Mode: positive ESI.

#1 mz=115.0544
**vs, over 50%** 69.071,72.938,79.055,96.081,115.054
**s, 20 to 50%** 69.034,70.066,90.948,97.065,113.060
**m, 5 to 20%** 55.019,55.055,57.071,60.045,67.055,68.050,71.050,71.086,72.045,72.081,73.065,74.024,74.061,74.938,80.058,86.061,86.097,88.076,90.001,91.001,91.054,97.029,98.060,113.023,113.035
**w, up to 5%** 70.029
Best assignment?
Formula: undetermined. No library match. tR 151 s.

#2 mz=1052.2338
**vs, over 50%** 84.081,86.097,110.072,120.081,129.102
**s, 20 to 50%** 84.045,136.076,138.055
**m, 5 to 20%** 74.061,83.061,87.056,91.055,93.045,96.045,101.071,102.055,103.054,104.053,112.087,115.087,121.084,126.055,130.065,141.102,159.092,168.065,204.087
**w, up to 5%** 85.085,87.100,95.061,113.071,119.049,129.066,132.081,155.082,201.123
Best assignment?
By mass alone: 168.065 C8H10NO3+, 159.092 C10H11N2+, 141.102 C7H13N2O+, 138.055 C7H8NO2+, 136.076 C8H10NO+, 130.065 C9H8N+, 129.102 C6H13N2O+, 126.055 C6H8NO2+, 120.081 C8H10N+, 115.087 C5H11N2O+, 112.087 C5H10N3+, 110.072 C5H8N3+, 103.054 C8H7+, 102.055 C4H8NO2+, 101.071 C4H9N2O+, 96.045 C5H6NO+, 93.045 C5H5N2+, 91.055 C7H7+, 87.056 C3H7N2O+, 86.097 C5H12N+, 84.081 C5H10N+, 84.045 C4H6NO+, 83.061 C4H7N2+, 74.061 C3H8NO+. Often a marker: 136.076 (tyrosine immonium), 120.081 (phenylalanine immonium), 110.072 (histidine immonium); isomers are possible. Formula: undetermined. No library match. tR 152 s.

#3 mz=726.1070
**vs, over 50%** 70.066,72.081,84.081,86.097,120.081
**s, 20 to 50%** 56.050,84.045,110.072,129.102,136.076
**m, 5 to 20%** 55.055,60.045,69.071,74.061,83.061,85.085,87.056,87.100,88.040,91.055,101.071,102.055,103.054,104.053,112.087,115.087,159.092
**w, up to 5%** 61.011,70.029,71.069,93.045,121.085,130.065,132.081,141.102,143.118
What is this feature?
By mass alone: 159.092 C10H11N2+, 136.076 C8H10NO+, 129.102 C6H13N2O+, 120.081 C8H10N+, 115.087 C5H11N2O+, 112.087 C5H10N3+, 110.072 C5H8N3+, 103.054 C8H7+, 102.055 C4H8NO2+, 101.071 C4H9N2O+, 91.055 C7H7+, 88.040 C3H6NO2+, 87.056 C3H7N2O+, 86.097 C5H12N+, 84.081 C5H10N+, 84.045 C4H6NO+, 83.061 C4H7N2+. Often a marker: 136.076 (tyrosine immonium), 120.081 (phenylalanine immonium), 110.072 (histidine immonium); isomers are possible. Formula: undetermined. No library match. tR 153 s.

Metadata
Organism: Mus musculus
MS platform: Q Exactive
Run type: standard
Method: C8 column, positive mode, Q Exactive
Dataset: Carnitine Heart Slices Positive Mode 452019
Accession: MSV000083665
